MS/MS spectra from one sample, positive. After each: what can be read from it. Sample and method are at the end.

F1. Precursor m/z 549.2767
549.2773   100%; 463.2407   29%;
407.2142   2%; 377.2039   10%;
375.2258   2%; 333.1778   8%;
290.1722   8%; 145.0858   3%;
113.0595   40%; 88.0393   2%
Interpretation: Fragments with one fitting formula: 145.0858 C7H13O3+, 113.0595 C6H9O2+, 88.0393 C3H6NO2+. Candidate ion formulas, none certain: C26H42N2NaO9+ (score 0.30, explains 89%). tR 278 s.

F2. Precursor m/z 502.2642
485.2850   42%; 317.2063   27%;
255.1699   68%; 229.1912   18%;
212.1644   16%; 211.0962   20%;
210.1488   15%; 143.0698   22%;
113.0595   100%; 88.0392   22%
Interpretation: Fragments with one fitting formula: 143.0698 C7H11O3+, 113.0595 C6H9O2+, 88.0392 C3H6NO2+. tR 278 s.

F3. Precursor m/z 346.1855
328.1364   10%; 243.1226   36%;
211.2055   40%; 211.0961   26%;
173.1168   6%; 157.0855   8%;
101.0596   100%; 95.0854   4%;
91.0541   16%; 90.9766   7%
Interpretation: Tentative composition C16H28NO7+. Confidence 0.64. tR 279 s.
Annotated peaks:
m/z 243.1226 C12H19O5+
m/z 211.2055 C14H27O+
m/z 211.0961 C11H15O4+
m/z 173.1168 C9H17O3+
m/z 157.0855 C8H13O3+
m/z 101.0596 C5H9O2+
m/z 95.0854 C7H11+
m/z 91.0541 C7H7+

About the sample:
Organism: Homo sapiens
MS platform: Q Exactive
Run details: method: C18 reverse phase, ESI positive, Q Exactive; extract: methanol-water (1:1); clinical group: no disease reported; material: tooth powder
Title: phase2 1000 teeth
